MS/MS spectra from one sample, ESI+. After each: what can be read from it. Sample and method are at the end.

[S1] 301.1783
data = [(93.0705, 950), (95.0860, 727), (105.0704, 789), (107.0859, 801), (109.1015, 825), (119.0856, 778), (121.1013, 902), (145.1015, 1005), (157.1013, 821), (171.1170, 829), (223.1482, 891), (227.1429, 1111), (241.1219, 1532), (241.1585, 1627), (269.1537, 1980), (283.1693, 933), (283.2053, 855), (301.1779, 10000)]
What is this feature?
Precursor loses H2O to 283.1693, CH4O to 269.1537, C2H4O2 to 241.1585. By mass alone: 171.1170 C13H15+, 121.1013 C9H13+, 119.0856 C9H11+, 109.1015 C8H13+, 107.0859 C8H11+, 105.0704 C8H9+, 95.0860 C7H11+, 93.0705 C7H9+. Formula: undetermined. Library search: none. It comes off at 620 s.

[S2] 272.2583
data = [(75.0270, 10000), (81.0704, 1771, "C6H9+"), (83.0861, 2003, "C6H11+"), (93.0704, 1743, "C7H9+"), (95.0861, 1279, "C7H11+"), (106.0688, 2788), (107.0859, 1606, "C8H11+"), (109.0652, 1478, "C7H9O+"), (109.1015, 1233, "C8H13+"), (111.0806, 974, "C7H11O+"), (121.1014, 1357, "C9H13+"), (133.1013, 2251), (134.1046, 2386), (149.1326, 2443, "C11H17+"), (224.2010, 8569, "C14H26NO+ loss of C2H8O"), (240.2321, 1543, "C15H30NO+ loss of CH4O"), (255.2319, 2498, "C16H31O2+ loss of NH3"), (272.2584, 2306, "C16H34NO2+ (precursor)")]
What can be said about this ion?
Ion C16H34NO2+, likely [M+H]+ of C16H33NO2; structure open. It comes off at 628 s.

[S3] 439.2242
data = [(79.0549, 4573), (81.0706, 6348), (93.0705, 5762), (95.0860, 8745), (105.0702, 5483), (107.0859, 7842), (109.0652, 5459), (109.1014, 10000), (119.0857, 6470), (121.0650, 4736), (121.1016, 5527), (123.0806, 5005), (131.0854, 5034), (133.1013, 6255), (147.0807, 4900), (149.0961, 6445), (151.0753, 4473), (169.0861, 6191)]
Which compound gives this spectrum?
By mass alone: 149.0961 C10H13O+, 131.0854 C10H11+, 123.0806 C8H11O+, 121.1016 C9H13+, 121.0650 C8H9O+, 119.0857 C9H11+, 109.1014 C8H13+, 109.0652 C7H9O+, 107.0859 C8H11+, 105.0702 C8H9+, 95.0860 C7H11+, 93.0705 C7H9+, 81.0706 C6H9+, 79.0549 C6H7+. Tentative formulas, best first: C23H36O6P+ (100% of fragment height). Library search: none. It comes off at 633 s.

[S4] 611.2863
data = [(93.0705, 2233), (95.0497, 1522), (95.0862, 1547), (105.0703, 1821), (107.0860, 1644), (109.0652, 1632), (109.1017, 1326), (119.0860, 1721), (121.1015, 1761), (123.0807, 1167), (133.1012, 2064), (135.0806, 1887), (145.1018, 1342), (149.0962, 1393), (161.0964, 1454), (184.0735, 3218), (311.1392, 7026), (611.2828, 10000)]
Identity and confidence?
By mass alone: 149.0962 C10H13O+, 135.0806 C9H11O+, 123.0807 C8H11O+, 121.1015 C9H13+, 119.0860 C9H11+, 109.1017 C8H13+, 109.0652 C7H9O+, 107.0860 C8H11+, 105.0703 C8H9+, 95.0862 C7H11+, 95.0497 C6H7O+, 93.0705 C7H9+. Tentative formulas, best first: C35H39N4O6+ (100% of fragment height). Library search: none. It comes off at 611 s.

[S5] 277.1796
data = [(177.1273, 126), (179.1064, 1327, "C11H15O2+ loss of C6H10O"), (219.1377, 223), (235.1690, 10000, "C15H23O2+ loss of C2H2O"), (277.1794, 7993, "C17H25O3+ (precursor)")]
Annotation?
Ion C17H25O3+, likely [M+H]+ of C17H24O3; structure open. It comes off at 624 s.
Candidates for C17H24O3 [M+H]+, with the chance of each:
  (3,6-ditert-butyl-2-formylphenyl) acetate, CC(=O)Oc1c(C(C)(C)C)ccc(C(C)(C)C)c1C=O 0.09
  (2,6-ditert-butyl-4-formylphenyl) acetate, CC(=O)Oc1c(C(C)(C)C)cc(C=O)cc1C(C)(C)C 0.04
  CC(=O)OC=C1C=C(C(C)(C)C)C(=O)C(C(C)(C)C)=C1 0.03
  other 0.84

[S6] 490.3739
data = [(81.0705, 582, "C6H9+"), (83.0862, 340), (93.0704, 416, "C7H9+"), (95.0860, 725, "C7H11+"), (104.1074, 9072, "C5H14NO+"), (105.0701, 372, "C8H9+"), (107.0860, 475, "C8H11+"), (109.0653, 344), (109.1013, 453, "C8H13+"), (119.0859, 461, "C9H11+"), (121.1013, 474, "C9H13+"), (123.1169, 358), (132.1020, 1863, "C6H14NO2+"), (133.1012, 432), (145.1012, 371), (173.1327, 323), (426.1402, 1053), (490.3755, 10000, "C26H52NO7+ (precursor)")]
What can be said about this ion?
Tentatively LDGCC 16:0, CCCCCCCCCCCCCCCC(=O)OCC(O)COC(OCC[N+](C)(C)C)C(=O)[O-] or a related isomer (C26H51NO7, [M+H]+). It comes off at 618 s.
Candidates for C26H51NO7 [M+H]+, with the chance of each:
  LDGCC 16:0, CCCCCCCCCCCCCCCC(=O)OCC(O)COC(OCC[N+](C)(C)C)C(=O)[O-] 0.67
  other 0.33

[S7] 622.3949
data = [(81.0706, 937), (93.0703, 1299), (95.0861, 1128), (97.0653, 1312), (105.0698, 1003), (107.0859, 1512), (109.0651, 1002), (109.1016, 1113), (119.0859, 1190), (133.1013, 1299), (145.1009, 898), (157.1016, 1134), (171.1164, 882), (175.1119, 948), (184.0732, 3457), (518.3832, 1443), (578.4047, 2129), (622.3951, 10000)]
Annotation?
Tentative formulas, best first: C34H56NO9+ (96% of fragment height). Under C34H56NO9+: main product ions: 578.4047 C33H56NO7+, 175.1119 C12H15O+, 171.1164 C13H15+, 119.0859 C9H11+, 109.1016 C8H13+, 109.0651 C7H9O+, 107.0859 C8H11+, 105.0698 C8H9+, 97.0653 C6H9O+, 95.0861 C7H11+, 93.0703 C7H9+, 81.0706 C6H9+. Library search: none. It comes off at 628 s.

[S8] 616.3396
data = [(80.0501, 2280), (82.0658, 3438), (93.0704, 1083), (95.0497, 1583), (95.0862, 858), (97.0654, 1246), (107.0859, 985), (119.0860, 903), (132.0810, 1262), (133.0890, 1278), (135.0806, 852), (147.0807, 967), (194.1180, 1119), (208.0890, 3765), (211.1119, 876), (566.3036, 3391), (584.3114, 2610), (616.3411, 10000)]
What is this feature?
Tentative formulas, best first: C34H51NO7P+ (93% of fragment height). If right, neutral C34H50NO7P, [M+H]+. Under C34H51NO7P+: fragment formulas: 566.3036 C33H45NO5P+, 211.1119 C15H15O+, 194.1180 C11H16NO2+, 147.0807 C10H11O+, 135.0806 C9H11O+, 132.0810 C9H10N+, 119.0860 C9H11+, 107.0859 C8H11+, 97.0654 C6H9O+, 95.0862 C7H11+, 95.0497 C6H7O+, 93.0704 C7H9+, 82.0658 C5H8N+, 80.0501 C5H6N+. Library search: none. It comes off at 627 s.

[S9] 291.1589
data = [(81.0705, 2147, "C6H9+"), (95.0859, 3618, "C7H11+"), (105.0703, 2285, "C8H9+"), (107.0859, 2634, "C8H11+"), (109.1015, 2274, "C8H13+"), (119.0859, 2932, "C9H11+"), (121.1014, 2954, "C9H13+"), (133.1015, 2981), (149.0958, 2454, "C10H13O+"), (157.1013, 2634), (171.1171, 3103, "C13H15+"), (189.1277, 2253, "C13H17O+"), (199.1114, 2083, "C14H15O+ loss of C3H8O3"), (231.1750, 2764), (249.1859, 2183), (259.1697, 3601), (273.1855, 3623), (291.1599, 10000, "C17H23O4+ (precursor)")]
Which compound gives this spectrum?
Best ion formula, uncertain: C17H23O4+. It comes off at 631 s.

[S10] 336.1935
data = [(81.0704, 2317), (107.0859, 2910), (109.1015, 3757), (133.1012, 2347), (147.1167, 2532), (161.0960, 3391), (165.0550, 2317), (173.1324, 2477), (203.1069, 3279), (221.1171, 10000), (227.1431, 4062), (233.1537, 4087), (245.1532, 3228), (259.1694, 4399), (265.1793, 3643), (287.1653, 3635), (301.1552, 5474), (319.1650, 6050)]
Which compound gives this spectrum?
Likely calcium adduct ion: CaC13H32N2O5+. It comes off at 620 s.

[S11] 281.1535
data = [(81.0706, 1311, "C6H9+"), (95.0861, 1255, "C7H11+"), (105.0339, 1411, "C7H5O+"), (119.0857, 2269, "C9H11+"), (133.1014, 1338), (147.1169, 1698, "C11H15+"), (157.1010, 1455), (161.1326, 3601, "C12H17+"), (165.0912, 1405, "C10H13O2+"), (175.0755, 10000, "C11H11O2+"), (189.1274, 1526, "C13H17O+ loss of C6H4O"), (203.1793, 1956), (207.1385, 1888), (235.1489, 1702, "C18H19+ loss of CH2O2"), (249.1490, 4880), (249.1851, 2852), (263.1433, 9731, "C19H19O+ loss of H2O"), (281.1538, 7749, "C19H21O2+ (precursor)")]
Best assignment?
Ion C19H21O2+, likely [M+H]+ of C19H20O2; structure open. It comes off at 617 s.

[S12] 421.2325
data = [(81.0704, 477, "C6H9+"), (93.0705, 404, "C7H9+"), (95.0861, 578, "C7H11+"), (105.0704, 517, "C8H9+"), (107.0859, 620, "C8H11+"), (109.1018, 603, "C8H13+"), (119.0857, 510, "C9H11+"), (121.1015, 547, "C9H13+"), (133.1013, 563), (145.1015, 375), (146.9818, 2893, "C2H5NaO4P+"), (149.0964, 361, "C10H13O+"), (161.0964, 398, "C11H13O+"), (173.1324, 439, "C13H17+"), (203.0440, 533, "C6H13NaO4P+"), (221.0550, 968, "C6H15NaO5P+"), (321.1438, 3052, "C12H27NaO6P+"), (421.2331, 10000, "C18H39NaO7P+ (precursor)")]
Annotation?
[M+Na]+ of C18H39O7P, probably Tri(butoxyethyl)phosphate, CCCCOCCOP(=O)(OCCOCCCC)OCCOCCCC. Likely class: Organic phosphoric acids and derivatives. It comes off at 625 s.
Candidates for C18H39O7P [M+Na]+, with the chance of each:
  Tri(butoxyethyl)phosphate, CCCCOCCOP(=O)(OCCOCCCC)OCCOCCCC 0.78
  tris[2-(2-methylpropoxy)ethyl] phosphate, CC(C)COCCOP(=O)(OCCOCC(C)C)OCCOCC(C)C 0.08
  other 0.14

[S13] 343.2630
data = [(81.0705, 4192, "C6H9+"), (93.0704, 2473, "C7H9+"), (95.0860, 2715, "C7H11+"), (107.0858, 2136, "C8H11+"), (109.1015, 2578, "C8H13+"), (119.0857, 2378, "C9H11+"), (129.0547, 4292), (133.1011, 3223), (157.1013, 5522), (163.0757, 3052, "C10H11O2+"), (223.1476, 2358), (231.1380, 5195, "C15H19O2+"), (241.1222, 7642), (269.1540, 3430), (273.1843, 2810), (283.1697, 5854), (311.1643, 10000), (343.2646, 4167, "C23H35O2+ (precursor)")]
Which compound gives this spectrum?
Best ion formula, uncertain: C23H35O2+. It comes off at 630 s.

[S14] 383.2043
data = [(81.0706, 6085, "C6H9+"), (93.0704, 7614, "C7H9+"), (95.0860, 7714, "C7H11+"), (105.0700, 6882, "C8H9+"), (107.0858, 9840, "C8H11+"), (109.0653, 8060, "C7H9O+"), (109.1015, 8226, "C8H13+"), (119.0858, 8832, "C9H11+"), (121.1014, 8972, "C9H13+"), (131.0852, 6802, "C10H11+"), (133.1015, 10000), (135.0806, 8095, "C9H11O+"), (145.1012, 8015), (147.1172, 5709, "C11H15+"), (157.1012, 7890), (159.1166, 7158, "C12H15+"), (171.1166, 6857, "C13H15+"), (187.1122, 5138, "C13H15O+")]
Which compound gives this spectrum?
Tentatively Tributyl citrate, CCCCOC(=O)CC(O)(CC(=O)OCCCC)C(=O)OCCCC or a related isomer (C18H32O7, [M+Na]+). Another ion of the same compound would help confirm this. It comes off at 632 s.

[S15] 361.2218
data = [(91.0547, 541, "C7H7+"), (95.0860, 519, "C7H11+"), (105.0703, 524, "C8H9+"), (107.0860, 485, "C8H11+"), (109.1015, 481, "C8H13+"), (111.0078, 527, "C5H3O3+"), (119.0858, 954, "C9H11+"), (121.1013, 540, "C9H13+"), (129.0184, 10000, "C5H5O4+"), (133.1013, 5190), (157.0133, 682, "C6H5O5+"), (157.1011, 512), (171.1167, 1300, "C13H15+"), (185.0810, 3418, "C9H13O4+"), (199.1120, 584), (231.1378, 830, "C15H19O2+"), (241.1227, 525), (247.1485, 494)]
Best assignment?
[M+H]+ of C18H32O7; best candidate, uncertain: Tributyl citrate, CCCCOC(=O)CC(O)(CC(=O)OCCCC)C(=O)OCCCC. It comes off at 631 s.
Candidates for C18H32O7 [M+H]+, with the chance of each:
  Tributyl citrate, CCCCOC(=O)CC(O)(CC(=O)OCCCC)C(=O)OCCCC 0.63
  tris(2-methylpropyl) 2-hydroxypropane-1,2,3-tricarboxylate, CC(C)COC(=O)CC(O)(CC(=O)OCC(C)C)C(=O)OCC(C)C 0.17
  other 0.20

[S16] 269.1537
data = [(81.0705, 3208, "C6H9+"), (85.0654, 2032, "C5H9O+"), (93.0706, 1295, "C7H9+"), (95.0861, 5049, "C7H11+"), (99.0809, 1537, "C6H11O+"), (107.0859, 1379, "C8H11+"), (109.1015, 1323, "C8H13+"), (113.0601, 3149, "C6H9O2+"), (115.0756, 8574, "C6H11O2+"), (139.0755, 2095, "C8H11O2+"), (143.0704, 4451), (149.1326, 1422, "C11H17+"), (153.0911, 1429, "C9H13O2+"), (177.1275, 1316, "C12H17O+ loss of C6H4O"), (191.1430, 1439), (209.1534, 10000), (237.1485, 9443), (269.1534, 5503, "C18H21O2+ (precursor)")]
Which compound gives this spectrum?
Best ion formula, uncertain: C18H21O2+. It comes off at 624 s.

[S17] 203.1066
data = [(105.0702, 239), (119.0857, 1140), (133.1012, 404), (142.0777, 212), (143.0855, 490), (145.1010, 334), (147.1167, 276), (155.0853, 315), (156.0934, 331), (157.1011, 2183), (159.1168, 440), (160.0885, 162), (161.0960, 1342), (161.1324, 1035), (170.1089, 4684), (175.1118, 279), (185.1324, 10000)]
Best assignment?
Composition C13H15O2+; not identified further. It comes off at 621 s.

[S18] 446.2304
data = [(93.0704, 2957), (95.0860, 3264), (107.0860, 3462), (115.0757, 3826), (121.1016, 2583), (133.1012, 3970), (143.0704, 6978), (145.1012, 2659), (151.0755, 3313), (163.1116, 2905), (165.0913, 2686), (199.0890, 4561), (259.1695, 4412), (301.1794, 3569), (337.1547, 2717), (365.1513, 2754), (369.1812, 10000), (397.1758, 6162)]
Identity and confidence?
By mass alone: 143.0704 C7H11O3+, 121.1016 C9H13+, 115.0757 C6H11O2+, 107.0860 C8H11+, 95.0860 C7H11+, 93.0704 C7H9+. Formula: undetermined. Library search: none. It comes off at 610 s.

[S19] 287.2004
data = [(95.0861, 2479, "C7H11+"), (107.0859, 2603, "C8H11+"), (129.0702, 2469, "C10H9+"), (133.1013, 3088), (157.0649, 2842, "C11H9O+"), (157.1012, 2380), (165.0911, 2507, "C10H13O2+"), (171.1170, 3254, "C13H15+"), (185.1326, 2969, "C14H17+"), (195.0386, 3066), (213.1271, 4541, "C15H17O+ loss of C4H10O"), (227.1059, 2581), (227.1423, 4402), (255.1376, 2568), (259.1327, 6606), (269.1544, 2632), (269.1889, 2269), (287.2010, 10000, "C19H27O2+ (precursor)")]
Annotation?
Composition C19H27O2+; not identified further. It comes off at 613 s.

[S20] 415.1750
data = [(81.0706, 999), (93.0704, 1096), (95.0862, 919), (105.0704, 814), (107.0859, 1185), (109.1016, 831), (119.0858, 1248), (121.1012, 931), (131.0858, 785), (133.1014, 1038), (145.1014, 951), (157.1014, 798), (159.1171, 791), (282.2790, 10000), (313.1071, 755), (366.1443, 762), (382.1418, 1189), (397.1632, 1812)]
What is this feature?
Composition C23H27O7+; not identified further. It comes off at 617 s.

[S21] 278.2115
data = [(91.0547, 163), (107.0855, 123), (162.0999, 122), (163.1118, 1235, "C11H15O+"), (180.1102, 126), (204.1101, 100), (218.1625, 115), (219.1743, 10000, "C15H23O+ loss of C2H5NO"), (222.1205, 163), (222.1489, 622, "C13H20NO2+ loss of C4H8"), (235.1691, 226), (236.1730, 1373), (246.1550, 150), (278.2124, 497, "C17H28NO2+ (precursor)")]
Annotation?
Best ion formula, uncertain: C17H28NO2+. It comes off at 623 s.

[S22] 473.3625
data = [(81.0705, 3386, "C6H9+"), (93.0703, 3120, "C7H9+"), (95.0860, 3716, "C7H11+"), (105.0702, 3018, "C8H9+"), (107.0860, 4370, "C8H11+"), (109.0652, 2712, "C7H9O+"), (109.1018, 3655, "C8H13+"), (119.0857, 3423, "C9H11+"), (121.1015, 3286, "C9H13+"), (133.1015, 2324), (135.0807, 2064, "C9H11O+"), (145.1014, 2498), (147.1173, 2151, "C11H15+"), (159.1166, 2228, "C12H15+"), (173.0957, 2144), (277.1812, 2035, "C17H25O3+"), (282.2795, 6138), (473.3610, 10000, "C30H49O4+ (precursor)")]
Annotation?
Composition C30H49O4+; not identified further. It comes off at 615 s.

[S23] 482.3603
data = [(81.0706, 131), (86.0970, 1044, "C5H12N+"), (95.0861, 109), (104.1074, 10000, "C5H14NO+"), (105.0704, 108), (107.0861, 125), (109.1016, 195), (125.0000, 596, "C2H6O4P+"), (133.1016, 104), (149.0959, 103), (184.0734, 1459, "C5H15NO4P+"), (327.2895, 171), (365.1501, 229), (482.3607, 1692, "C24H53NO6P+ (precursor)")]
What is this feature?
Probably LPC O-16:0, C24H52NO6P, as [M+H]+. It comes off at 624 s.

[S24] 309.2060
data = [(83.0861, 380), (85.0290, 9473, "C4H5O2+"), (87.0446, 1580, "C4H7O2+"), (115.0392, 9473, "C5H7O3+"), (119.0857, 323), (133.1012, 909), (137.0598, 453, "C8H9O2+"), (161.0960, 1252, "C11H13O+"), (165.0546, 1076, "C9H9O3+"), (175.1117, 3518, "C12H15O+"), (179.1065, 342), (193.1223, 1665, "C12H17O2+"), (203.1066, 1281), (221.1171, 10000, "C13H17O3+ loss of C5H12O"), (249.1849, 414, "C16H25O2+ loss of C2H4O2"), (253.1433, 1826, "C14H21O4+ loss of C4H8"), (277.1797, 348), (309.2065, 862, "C18H29O4+ (precursor)")]
Annotation?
Ion C18H29O4+, likely [M+H]+ of C18H28O4; structure open. It comes off at 616 s.

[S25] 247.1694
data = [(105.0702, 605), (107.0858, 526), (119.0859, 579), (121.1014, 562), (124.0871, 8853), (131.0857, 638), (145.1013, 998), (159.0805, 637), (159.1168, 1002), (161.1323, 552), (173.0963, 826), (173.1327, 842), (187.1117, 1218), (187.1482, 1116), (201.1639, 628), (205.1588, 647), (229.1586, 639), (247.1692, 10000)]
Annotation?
Composition C16H23O2+; not identified further. It comes off at 616 s.

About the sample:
Source given for the study: environmental samples
Instrument: Q Exactive
Preparation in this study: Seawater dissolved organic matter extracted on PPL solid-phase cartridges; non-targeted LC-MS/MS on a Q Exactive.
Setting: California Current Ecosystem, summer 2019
Extract: PPL solid-phase extraction
Material: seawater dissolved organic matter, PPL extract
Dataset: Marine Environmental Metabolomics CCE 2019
